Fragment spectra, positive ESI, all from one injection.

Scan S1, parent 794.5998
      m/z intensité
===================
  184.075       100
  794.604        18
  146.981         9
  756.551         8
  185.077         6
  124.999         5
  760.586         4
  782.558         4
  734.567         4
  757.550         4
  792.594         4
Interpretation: Ion C46H85NO7P+, likely [M+H]+ of C46H84NO7P; structure open. A better scan would help confirm this. Retention time: 11.6 min.

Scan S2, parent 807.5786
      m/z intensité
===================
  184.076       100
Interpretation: Tentatively the lipid PC 38:6 (C46H80NO8P, [M+H]+). What was isolated is the M+1 isotope of that ion. Retention time: 11.6 min.

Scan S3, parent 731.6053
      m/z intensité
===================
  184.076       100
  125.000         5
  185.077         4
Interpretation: The ion is C41H84N2O6P+. A better scan would help confirm this. Retention time: 11.6 min.

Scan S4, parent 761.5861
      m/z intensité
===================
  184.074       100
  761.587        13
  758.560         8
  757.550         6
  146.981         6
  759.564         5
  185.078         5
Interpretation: Tentatively the lipid PC 34:1 (C42H82NO8P, [M+H]+). What was isolated is the M+1 isotope of that ion. Retention time: 11.5 min.

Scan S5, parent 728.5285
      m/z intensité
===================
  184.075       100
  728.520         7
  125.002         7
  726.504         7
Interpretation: Ion C40H75NO8P+, likely [M+H]+ of C40H74NO8P; structure open. Likely class: Glycerophospholipids. Retention time: 11.7 min.

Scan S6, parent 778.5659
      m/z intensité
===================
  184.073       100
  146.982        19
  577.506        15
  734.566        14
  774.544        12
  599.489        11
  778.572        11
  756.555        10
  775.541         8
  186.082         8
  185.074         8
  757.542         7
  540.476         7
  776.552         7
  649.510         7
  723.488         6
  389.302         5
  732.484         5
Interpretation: Ion formula probably C43H82NNaO7P+. This ion alone may not settle the call. Retention time: 11.5 min.
Peak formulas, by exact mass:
m/z 778.572 precursor
m/z 389.302 C23H42NaO3+

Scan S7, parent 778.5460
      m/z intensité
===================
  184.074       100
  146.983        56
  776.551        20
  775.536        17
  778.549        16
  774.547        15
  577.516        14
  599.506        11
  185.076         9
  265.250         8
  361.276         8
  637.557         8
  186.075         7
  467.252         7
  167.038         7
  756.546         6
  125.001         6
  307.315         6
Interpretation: Ion formula probably C44H77NO8P+. A better scan would help confirm this. Retention time: 11.6 min.
Peak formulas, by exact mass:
m/z 637.557 C43H73O3+
m/z 599.506 C39H67O4+
m/z 361.276 C23H37O3+
m/z 265.250 C18H33O+
m/z 186.075 C8H12NO4+

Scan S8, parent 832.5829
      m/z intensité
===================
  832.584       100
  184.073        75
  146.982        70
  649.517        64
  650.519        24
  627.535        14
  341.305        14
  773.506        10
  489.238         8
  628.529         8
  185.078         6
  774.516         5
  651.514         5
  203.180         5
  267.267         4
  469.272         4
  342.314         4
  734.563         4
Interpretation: Ion formula probably C46H84NNaO8P+. Likely class: Glycerophospholipids. Retention time: 11.5 min.
Peak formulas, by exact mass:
m/z 832.584 precursor
m/z 773.506 C43H75NaO8P+ loss of C3H9N
m/z 489.238 C25H39NaO6P+
m/z 341.305 C21H41O3+
m/z 267.267 C18H35O+
m/z 203.180 C15H23+

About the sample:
Species: Homo sapiens
Instrument: maXis
Sample metadata: material: lung tissue; clinical group: cystic fibrosis; extract: ethyl acetate:methanol:water 2:2:1
Study: Cystic Fibrosis Human lung tissue
